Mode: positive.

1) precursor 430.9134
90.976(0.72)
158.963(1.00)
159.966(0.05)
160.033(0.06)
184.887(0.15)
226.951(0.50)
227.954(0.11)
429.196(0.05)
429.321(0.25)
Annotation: Likely inorganic or metal-containing ion. (p = 0.80). It comes off at 8.1 min.

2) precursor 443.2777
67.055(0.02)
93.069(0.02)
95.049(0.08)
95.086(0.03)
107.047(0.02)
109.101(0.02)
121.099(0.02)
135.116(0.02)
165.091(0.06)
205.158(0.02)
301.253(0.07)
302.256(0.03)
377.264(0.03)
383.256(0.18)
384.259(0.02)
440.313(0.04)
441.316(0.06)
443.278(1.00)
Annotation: Fragments with one fitting formula: 135.116 C10H15+, 109.101 C8H13+, 93.069 C7H9+, 67.055 C5H7+. It comes off at 7.0 min.

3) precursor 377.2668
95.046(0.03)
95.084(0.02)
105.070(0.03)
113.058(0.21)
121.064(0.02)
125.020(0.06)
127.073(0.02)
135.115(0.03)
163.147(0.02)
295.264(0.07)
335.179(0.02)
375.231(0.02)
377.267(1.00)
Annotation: Fragments with one fitting formula: 163.147 C12H19+, 105.070 C8H9+. It comes off at 6.8 min.

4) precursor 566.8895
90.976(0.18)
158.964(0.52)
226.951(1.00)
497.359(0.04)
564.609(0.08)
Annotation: Likely inorganic or metal-containing ion. (p = 0.80). It comes off at 8.5 min.

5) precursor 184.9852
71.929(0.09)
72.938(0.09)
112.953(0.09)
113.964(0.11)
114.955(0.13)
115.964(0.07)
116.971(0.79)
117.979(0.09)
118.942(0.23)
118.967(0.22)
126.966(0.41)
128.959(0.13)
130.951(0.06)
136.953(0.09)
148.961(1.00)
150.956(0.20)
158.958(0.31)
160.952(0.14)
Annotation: Likely inorganic or metal-containing ion. (p = 0.80). It comes off at 8.7 min.

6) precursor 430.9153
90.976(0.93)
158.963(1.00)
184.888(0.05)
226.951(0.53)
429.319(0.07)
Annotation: Likely salt cluster ion: C6H6O12Na7+. (p = 0.84). It comes off at 8.6 min.

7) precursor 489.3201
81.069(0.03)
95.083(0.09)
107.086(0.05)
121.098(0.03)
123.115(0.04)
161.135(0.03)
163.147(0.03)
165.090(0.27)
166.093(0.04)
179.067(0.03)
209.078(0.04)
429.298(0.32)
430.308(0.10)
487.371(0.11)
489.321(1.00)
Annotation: Mass differences fit C2H4O2 to 429.298. Fragments with one fitting formula: 163.147 C12H19+, 107.086 C8H11+, 81.069 C6H9+. It comes off at 7.4 min.

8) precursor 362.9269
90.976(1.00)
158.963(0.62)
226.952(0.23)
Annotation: Likely inorganic or metal-containing ion. (p = 0.80). It comes off at 8.6 min.

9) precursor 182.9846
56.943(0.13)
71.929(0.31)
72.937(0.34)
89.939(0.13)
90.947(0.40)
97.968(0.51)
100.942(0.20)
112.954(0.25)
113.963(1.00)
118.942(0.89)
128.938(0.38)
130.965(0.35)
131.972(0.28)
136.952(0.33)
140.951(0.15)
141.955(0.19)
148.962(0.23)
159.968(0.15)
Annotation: Likely inorganic or metal-containing ion. (p = 0.80). It comes off at 8.9 min.

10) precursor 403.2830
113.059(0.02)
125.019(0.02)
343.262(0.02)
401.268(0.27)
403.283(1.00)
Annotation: Formula candidates: C25H39O4+ (75% of fragment height). Under C25H39O4+: assigned ions: 343.262 C23H35O2+, 113.059 C6H9O2+. It comes off at 6.7 min.

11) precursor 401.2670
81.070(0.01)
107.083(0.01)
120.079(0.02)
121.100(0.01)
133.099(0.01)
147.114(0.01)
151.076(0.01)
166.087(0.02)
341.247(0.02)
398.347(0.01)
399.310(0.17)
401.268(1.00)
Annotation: Fragments with one fitting formula: 121.100 C9H13+, 81.070 C6H9+. It comes off at 6.5 min.

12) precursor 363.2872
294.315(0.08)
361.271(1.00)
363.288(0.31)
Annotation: Ion formula C21H40NaO3+; adduct and structure open. Another ion of the same compound would help confirm this. It comes off at 6.3 min.

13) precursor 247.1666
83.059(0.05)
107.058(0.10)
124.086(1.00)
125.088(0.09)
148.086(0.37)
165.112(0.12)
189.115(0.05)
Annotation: Tentative composition C12H19N6+. (p = 0.74). It comes off at 8.3 min.
Annotated peaks: 83.059 C4H7N2+; 107.058 C6H7N2+; 124.086 C6H10N3+; 148.086 C8H10N3+; 165.112 C8H13N4+

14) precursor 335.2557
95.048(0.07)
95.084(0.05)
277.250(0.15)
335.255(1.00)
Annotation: C19H36NaO3+; most likely C19H36O3 as [M+Na]+. No structure assigned. Another ion of the same compound would help confirm this. (p = 0.73). It comes off at 6.9 min.
Annotated peaks: 95.048 C6H7O+; 95.084 C7H11+; 335.255 C19H36NaO3+ (precursor)

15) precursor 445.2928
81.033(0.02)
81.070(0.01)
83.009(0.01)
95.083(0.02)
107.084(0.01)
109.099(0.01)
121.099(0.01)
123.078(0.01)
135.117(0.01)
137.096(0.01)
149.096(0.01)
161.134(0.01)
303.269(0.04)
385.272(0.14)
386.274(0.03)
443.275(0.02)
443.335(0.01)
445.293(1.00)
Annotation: Fragments with one fitting formula: 137.096 C9H13O+, 107.084 C8H11+, 81.070 C6H9+. It comes off at 7.2 min.

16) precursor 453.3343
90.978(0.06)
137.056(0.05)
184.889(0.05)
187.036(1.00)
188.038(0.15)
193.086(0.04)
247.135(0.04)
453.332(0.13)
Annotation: Tentative composition C28H46NaO3+. (p = 0.58). It comes off at 8.4 min.
Candidates for C28H46O3 [M+Na]+, with the chance of each: Cc1c(O)cc2c(c1C=O)OC(C)(CCCC(C)CCCC(C)CCCC(C)C)CC2 0.11; Cc1cc(O)c(C=O)c2c1OC(C)(CCCC(C)CCCC(C)CCCC(C)C)CC2 0.10; CC(=O)c1c(O)ccc2c1OC(C)(CCCC(C)CCCC(C)CCCC(C)C)CC2 0.06; CC(=O)c1cc2c(cc1O)OC(C)(CCCC(C)CCCC(C)CCCC(C)C)CC2 0.04; something else 0.69
Annotated peaks: 90.978 C3NaO2+; 137.056 C6H10NaO2+; 187.036 C9H8NaO3+; 453.332 C28H46NaO3+ (precursor)

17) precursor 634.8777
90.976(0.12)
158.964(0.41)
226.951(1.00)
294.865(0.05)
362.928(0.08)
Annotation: Likely inorganic or metal-containing ion. (p = 0.80). It comes off at 8.6 min.

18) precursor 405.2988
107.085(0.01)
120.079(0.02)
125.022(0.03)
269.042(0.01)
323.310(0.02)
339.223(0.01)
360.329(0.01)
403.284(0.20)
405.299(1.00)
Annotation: Formula candidates: C25H41O4+ (56% of fragment height). The first would be C25H40O4 as [M+H]+. Under C25H41O4+: peaks explained: 125.022 C6H5O3+, 107.085 C8H11+. It comes off at 7.1 min.

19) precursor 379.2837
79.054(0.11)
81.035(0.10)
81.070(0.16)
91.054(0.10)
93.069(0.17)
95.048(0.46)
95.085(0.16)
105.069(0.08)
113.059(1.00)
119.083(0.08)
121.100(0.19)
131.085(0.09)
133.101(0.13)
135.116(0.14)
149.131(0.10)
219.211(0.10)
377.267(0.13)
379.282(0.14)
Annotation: C23H39O4+; most likely C23H38O4 as [M+H]+. No structure assigned. (p = 0.70). It comes off at 6.6 min.
Candidates for C23H38O4 [M+H]+, with the chance of each: Persenone A, CCCCCC=CCC=CCCCCCC=CC(=O)CC(O)COC(C)=O 0.49; something else 0.51
Annotated peaks: 79.054 C6H7+; 81.070 C6H9+; 91.054 C7H7+; 93.069 C7H9+; 95.048 C6H7O+; 95.085 C7H11+; 105.069 C8H9+; 113.059 C6H9O2+; 121.100 C9H13+; 131.085 C10H11+; 133.101 C10H13+; 135.116 C10H15+; 149.131 C11H17+; 219.211 C16H27+; 379.282 C23H39O4+ (precursor)

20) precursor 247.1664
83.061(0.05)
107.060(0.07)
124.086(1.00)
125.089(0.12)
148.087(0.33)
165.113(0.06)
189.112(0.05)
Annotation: Tentative composition C12H19N6+. (p = 0.74). It comes off at 7.3 min.
Annotated peaks: 107.060 C6H7N2+; 124.086 C6H10N3+; 148.087 C8H10N3+; 165.113 C8H13N4+; 189.112 C10H13N4+

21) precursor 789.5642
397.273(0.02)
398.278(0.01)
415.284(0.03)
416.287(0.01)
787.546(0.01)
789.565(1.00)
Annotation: [M+Na]+ of C48H78O7; probably CC(CCC(=O)O)C1CCC2C3C(O)CC4CC(OC(=O)CCC(C)C5CCC6C7CCC8CC(O)CCC8(C)C7CC(O)C56C)CCC4(C)C3CCC12C or a near isomer. Class: Steroids and steroid derivatives. (p = 0.84). It comes off at 7.4 min.
Candidates for C48H78O7 [M+Na]+, with the chance of each: CC(CCC(=O)O)C1CCC2C3C(O)CC4CC(OC(=O)CCC(C)C5CCC6C7CCC8CC(O)CCC8(C)C7CC(O)C56C)CCC4(C)C3CCC12C 0.18; CC(CCC(=O)OC1CCC2(C)C(CCC3C2CC(O)C2(C)C(C(C)CCC(=O)O)CCC32)C1)C1CCC2C3CCC4CC(O)CCC4(C)C3CC(O)C12C 0.10; CC(CCC(=O)OC1CCC2(C)C(C1)CC(O)C1C2CCC2(C)C(C(C)CCC(=O)O)CCC12)C1CCC2C3C(O)CC4CC(O)CCC4(C)C3CCC12C 0.07; CC(CCC(=O)OC1CC2CC(O)CCC2(C)C2CCC3(C)C(C(C)CCC(=O)O)CCC3C12)C1CCC2C3C(O)CC4CC(O)CCC4(C)C3CCC12C 0.04; CC(CCC(=O)OC1CCC2(C)C(CCC3C2CC(O)C2(C)C(C(C)CCC(=O)O)CCC32)C1)C1CCC2C3C(O)CC4CC(O)CCC4(C)C3CCC12C 0.03; something else 0.58
Annotated peaks: 397.273 C26H37O3+; 415.284 C26H39O4+; 789.565 C48H78NaO7+ (precursor)

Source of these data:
Organism: Homo sapiens
Mass spectrometer: maXis
Material: homogenized human fecal material
Method: positive polarity, maXis Q-TOF
Study: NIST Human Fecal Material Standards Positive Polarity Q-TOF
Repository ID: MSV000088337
